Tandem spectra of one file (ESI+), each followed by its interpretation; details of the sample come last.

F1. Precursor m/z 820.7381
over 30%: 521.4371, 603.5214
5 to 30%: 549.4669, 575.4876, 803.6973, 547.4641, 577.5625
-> Tentative composition C51H98NO6+. Some main peaks are unassigned, so the spectrum may be mixed. tR 27.1 min.

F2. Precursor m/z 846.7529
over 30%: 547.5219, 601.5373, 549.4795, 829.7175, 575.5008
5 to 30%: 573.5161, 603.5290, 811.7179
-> Ion formula C53H100NO6+; adduct and structure open. tR 27.1 min.

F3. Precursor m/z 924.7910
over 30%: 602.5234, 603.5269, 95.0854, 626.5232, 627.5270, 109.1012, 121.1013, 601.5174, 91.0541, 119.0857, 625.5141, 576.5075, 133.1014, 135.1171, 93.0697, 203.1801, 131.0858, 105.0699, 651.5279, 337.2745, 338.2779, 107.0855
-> Ion formula C59H104NO6+; adduct and structure open. Class: Glycerolipids. The selected precursor is its M+2 isotope peak. tR 27.1 min.

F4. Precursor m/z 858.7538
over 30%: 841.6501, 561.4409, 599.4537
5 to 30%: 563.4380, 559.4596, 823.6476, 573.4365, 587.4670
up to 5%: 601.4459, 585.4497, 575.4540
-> Ion formula C54H100NO6+; adduct and structure open. This scan alone may not settle the call. Some main peaks are unassigned, so the spectrum may be mixed. tR 27.0 min.

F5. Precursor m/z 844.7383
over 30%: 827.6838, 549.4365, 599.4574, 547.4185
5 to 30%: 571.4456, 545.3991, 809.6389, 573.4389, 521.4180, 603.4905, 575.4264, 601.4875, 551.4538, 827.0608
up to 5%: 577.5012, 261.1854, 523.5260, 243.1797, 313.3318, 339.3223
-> Tentative composition C53H98NO6+. Some main peaks are unassigned, so the spectrum may be mixed. tR 27.0 min.

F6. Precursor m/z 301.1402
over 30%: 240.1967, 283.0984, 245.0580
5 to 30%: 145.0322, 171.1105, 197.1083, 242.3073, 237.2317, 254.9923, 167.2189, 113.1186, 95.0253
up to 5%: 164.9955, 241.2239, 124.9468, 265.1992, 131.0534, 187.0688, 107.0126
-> Ion formula C16H22NaO4+; adduct and structure open. This ion alone may not settle the call. Some main peaks are unassigned, so the spectrum may be mixed. tR 26.9 min.

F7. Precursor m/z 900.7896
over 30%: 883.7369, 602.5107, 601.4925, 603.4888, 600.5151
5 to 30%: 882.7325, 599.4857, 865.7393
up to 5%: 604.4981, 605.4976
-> Ion formula C57H104NO6+; adduct and structure open. The selected precursor is its M+2 isotope peak. tR 27.2 min.

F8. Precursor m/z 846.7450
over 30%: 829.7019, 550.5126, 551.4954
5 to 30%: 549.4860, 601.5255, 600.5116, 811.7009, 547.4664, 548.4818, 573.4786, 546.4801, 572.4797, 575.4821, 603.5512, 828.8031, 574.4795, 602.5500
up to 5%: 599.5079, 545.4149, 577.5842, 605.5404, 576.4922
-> Ion formula C53H98NO6+; adduct and structure open. The selected precursor is its M+2 isotope peak. tR 26.9 min.

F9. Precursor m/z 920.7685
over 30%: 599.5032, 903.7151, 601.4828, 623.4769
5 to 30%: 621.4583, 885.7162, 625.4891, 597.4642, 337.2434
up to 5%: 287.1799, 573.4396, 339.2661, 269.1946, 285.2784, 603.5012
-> Tentative composition C59H102NO6+. tR 26.7 min.
Assigned peaks: 599.5032 C39H67O4+; 601.4828 C38H65O5+

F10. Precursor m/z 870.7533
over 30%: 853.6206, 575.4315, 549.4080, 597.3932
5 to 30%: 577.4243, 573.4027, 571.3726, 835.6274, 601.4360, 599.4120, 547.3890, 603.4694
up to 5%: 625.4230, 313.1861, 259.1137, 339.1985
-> Tentative composition C55H100NO6+. Some main peaks are unassigned, so the spectrum may be mixed. tR 27.0 min.

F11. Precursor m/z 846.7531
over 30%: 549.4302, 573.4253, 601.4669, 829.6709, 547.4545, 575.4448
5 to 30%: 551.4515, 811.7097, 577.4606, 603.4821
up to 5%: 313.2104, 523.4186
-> Ion formula C53H100NO6+; adduct and structure open. This scan alone may not settle the call. Some main peaks are unassigned, so the spectrum may be mixed. tR 27.3 min.

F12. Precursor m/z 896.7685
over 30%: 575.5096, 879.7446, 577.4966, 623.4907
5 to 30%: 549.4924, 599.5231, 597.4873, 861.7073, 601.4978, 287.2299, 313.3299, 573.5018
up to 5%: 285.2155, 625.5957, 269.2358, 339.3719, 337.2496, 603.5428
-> Ion formula C57H102NO6+; adduct and structure open. Class: Glycerolipids. tR 27.2 min.
Assigned peaks: 549.4924 C38H63NO+•; 577.4966 C40H65O2+; 597.4873 C39H65O4+; 599.5231 C36H71O6+; 623.4907 C40H65NO4+•; 879.7446 C57H99O6+ loss of NH3

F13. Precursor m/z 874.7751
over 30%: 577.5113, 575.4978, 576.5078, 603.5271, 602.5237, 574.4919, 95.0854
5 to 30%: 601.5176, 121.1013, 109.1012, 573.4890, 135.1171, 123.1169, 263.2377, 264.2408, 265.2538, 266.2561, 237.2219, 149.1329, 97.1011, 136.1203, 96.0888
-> Tentative composition C55H102NO6+. The selected precursor is its M+2 isotope peak. tR 27.2 min.

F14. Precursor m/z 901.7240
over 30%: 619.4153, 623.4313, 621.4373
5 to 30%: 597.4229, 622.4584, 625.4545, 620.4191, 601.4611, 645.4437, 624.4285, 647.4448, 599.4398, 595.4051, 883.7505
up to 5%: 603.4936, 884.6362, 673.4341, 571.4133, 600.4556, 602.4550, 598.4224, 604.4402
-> Ion formula C57H98NaO6+; adduct and structure open. This scan alone may not settle the call. tR 27.0 min.

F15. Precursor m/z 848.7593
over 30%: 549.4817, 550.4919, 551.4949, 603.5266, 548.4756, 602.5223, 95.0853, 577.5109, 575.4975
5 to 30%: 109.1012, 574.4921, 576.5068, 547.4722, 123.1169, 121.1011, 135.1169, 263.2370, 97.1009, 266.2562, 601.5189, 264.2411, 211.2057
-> Tentative composition C53H100NO6+. The selected precursor is its M+2 isotope peak. tR 27.2 min.

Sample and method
Organism or sample type: Homo sapiens
Mass spectrometer: LTQ Velos ETD
Material: blood plasma
Method: LC-MS/MS lipidomics positive mode
Clinical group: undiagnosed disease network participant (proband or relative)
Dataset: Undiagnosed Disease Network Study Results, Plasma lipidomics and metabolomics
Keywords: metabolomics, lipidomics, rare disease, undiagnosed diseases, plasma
